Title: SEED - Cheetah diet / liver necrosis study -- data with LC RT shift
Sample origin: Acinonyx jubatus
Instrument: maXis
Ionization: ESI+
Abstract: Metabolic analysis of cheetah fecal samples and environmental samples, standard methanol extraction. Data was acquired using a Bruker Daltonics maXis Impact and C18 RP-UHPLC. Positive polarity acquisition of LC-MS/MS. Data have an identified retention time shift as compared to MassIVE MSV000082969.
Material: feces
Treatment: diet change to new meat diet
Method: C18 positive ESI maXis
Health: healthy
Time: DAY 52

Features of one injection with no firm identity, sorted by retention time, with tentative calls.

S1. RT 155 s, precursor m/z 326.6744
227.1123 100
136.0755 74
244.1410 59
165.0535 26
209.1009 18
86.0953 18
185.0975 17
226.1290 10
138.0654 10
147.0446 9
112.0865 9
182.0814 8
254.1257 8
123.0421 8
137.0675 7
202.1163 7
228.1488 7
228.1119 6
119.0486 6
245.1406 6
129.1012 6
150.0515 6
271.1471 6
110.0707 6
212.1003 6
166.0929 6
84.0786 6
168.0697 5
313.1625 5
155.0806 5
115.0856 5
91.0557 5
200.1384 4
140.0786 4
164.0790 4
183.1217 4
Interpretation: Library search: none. No formula scored well. By mass alone: 112.0865 C5H10N3+, 110.0707 C5H8N3+.

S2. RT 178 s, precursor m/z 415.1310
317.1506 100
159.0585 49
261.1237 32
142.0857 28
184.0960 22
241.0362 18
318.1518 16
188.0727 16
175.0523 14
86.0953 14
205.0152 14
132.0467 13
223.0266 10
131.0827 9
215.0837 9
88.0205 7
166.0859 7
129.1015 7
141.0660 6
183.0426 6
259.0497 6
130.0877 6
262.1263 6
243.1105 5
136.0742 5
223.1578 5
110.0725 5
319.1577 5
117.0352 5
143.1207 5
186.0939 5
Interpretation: Likely CCC(=O)SCCNC(=O)CCNC(=O)C(O)C(C)(C)COP(=O)(O)O (C14H27N2O8PS, [M+H]+).
Chance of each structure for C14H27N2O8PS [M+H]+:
CCC(=O)SCCNC(=O)CCNC(=O)C(O)C(C)(C)COP(=O)(O)O 72%
not listed 28%

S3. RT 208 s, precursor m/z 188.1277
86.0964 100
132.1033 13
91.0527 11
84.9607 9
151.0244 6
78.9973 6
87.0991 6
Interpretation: Likely formula C9H17NO3 ([M+H]+, ion C9H18NO3+). A better scan would help confirm this.

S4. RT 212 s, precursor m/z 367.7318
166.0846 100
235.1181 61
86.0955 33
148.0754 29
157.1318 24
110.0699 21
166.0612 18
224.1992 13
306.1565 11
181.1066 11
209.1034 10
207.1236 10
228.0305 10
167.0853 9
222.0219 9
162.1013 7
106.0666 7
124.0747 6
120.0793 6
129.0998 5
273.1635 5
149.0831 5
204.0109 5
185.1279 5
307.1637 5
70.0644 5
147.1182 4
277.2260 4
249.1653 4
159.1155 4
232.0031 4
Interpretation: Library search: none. No formula scored well. By mass alone: 162.1013 C9H12N3+, 86.0955 C5H12N+. Possible markers: 86.0955 (leucine or isoleucine immonium).

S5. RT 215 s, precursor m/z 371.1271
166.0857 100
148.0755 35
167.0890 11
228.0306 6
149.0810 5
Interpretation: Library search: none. Candidate ion formulas, none certain: C16H23N2O6S+ (80% of fragment height).

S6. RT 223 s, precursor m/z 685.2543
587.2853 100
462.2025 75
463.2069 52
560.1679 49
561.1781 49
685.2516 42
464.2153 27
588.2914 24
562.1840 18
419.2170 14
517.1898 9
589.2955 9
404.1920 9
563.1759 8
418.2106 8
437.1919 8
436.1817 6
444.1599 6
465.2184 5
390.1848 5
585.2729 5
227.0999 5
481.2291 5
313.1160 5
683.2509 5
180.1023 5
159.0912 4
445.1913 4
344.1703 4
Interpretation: Likely formula C33H40N4O10S ([M+H]+, ion C33H41N4O10S+).

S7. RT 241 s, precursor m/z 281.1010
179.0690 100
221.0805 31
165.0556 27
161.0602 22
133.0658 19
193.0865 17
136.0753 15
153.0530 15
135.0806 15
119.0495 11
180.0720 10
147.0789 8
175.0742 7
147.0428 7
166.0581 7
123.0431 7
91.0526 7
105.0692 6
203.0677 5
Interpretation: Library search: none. No formula scored well. By mass alone: 136.0753 C8H10NO+, 135.0806 C9H11O+, 105.0692 C8H9+. Possible markers: 136.0753 (tyrosine immonium).

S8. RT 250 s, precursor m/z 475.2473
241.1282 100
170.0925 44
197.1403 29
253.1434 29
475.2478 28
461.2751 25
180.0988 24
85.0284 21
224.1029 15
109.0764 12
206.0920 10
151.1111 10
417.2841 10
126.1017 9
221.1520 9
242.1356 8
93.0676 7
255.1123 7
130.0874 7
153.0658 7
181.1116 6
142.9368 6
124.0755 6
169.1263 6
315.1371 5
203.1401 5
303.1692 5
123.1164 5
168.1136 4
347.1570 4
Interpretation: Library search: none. No formula scored well. By mass alone: 126.1017 C6H12N3+, 124.0755 C7H10NO+, 109.0764 C6H9N2+, 85.0284 C4H5O2+.

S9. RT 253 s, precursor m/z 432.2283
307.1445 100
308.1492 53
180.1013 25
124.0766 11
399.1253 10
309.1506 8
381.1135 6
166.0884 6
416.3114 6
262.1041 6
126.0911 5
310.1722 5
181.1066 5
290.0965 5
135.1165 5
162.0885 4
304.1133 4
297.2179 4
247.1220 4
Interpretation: Best ion formula, uncertain: C26H30N3O3+.

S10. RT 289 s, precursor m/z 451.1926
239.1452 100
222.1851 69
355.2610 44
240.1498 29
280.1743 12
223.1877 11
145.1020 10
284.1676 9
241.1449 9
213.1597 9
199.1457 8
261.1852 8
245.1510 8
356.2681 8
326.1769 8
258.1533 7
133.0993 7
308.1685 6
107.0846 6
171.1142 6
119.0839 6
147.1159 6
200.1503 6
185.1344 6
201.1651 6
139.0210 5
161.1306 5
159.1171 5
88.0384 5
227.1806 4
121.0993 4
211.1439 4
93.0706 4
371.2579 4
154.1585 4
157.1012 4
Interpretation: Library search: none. No formula scored well. By mass alone: 159.1171 C12H15+, 147.1159 C11H15+, 107.0846 C8H11+, 88.0384 C3H6NO2+.

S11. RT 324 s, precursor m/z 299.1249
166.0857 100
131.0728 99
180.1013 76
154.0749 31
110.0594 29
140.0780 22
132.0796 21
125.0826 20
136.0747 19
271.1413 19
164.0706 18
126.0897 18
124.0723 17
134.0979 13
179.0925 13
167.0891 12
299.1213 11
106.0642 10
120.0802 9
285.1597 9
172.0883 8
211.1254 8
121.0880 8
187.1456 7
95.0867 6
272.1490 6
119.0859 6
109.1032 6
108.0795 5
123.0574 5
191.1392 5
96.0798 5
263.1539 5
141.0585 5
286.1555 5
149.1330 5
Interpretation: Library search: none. No formula scored well. By mass alone: 132.0796 C9H10N+, 120.0802 C8H10N+, 119.0859 C9H11+, 106.0642 C7H8N+, 96.0798 C6H10N+.

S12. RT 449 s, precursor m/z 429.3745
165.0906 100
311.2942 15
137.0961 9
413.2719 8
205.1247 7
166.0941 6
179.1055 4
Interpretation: Likely formula C29H48O2 ([M+H]+, ion C29H49O2+). A better scan would help confirm this.
Chance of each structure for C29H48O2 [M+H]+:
Cc1c(C)c2c(c(C)c1O)CCC(C)(C=CCC(C)CCCC(C)CCCC(C)C)O2 15%
Cc1c(C)c2c(c(C)c1O)CCC(C)(CCCC(C)CCCC(C)CCC1CC1C)O2 4%
C=C(C)C(CCC(C)CCCC(C)C)CCC1(C)CCc2c(C)c(O)c(C)c(C)c2O1 4%
CCCCCCCCCCCCCC=CCC1(C)CCc2c(C)c(O)c(C)c(C)c2O1 3%
not listed 74%
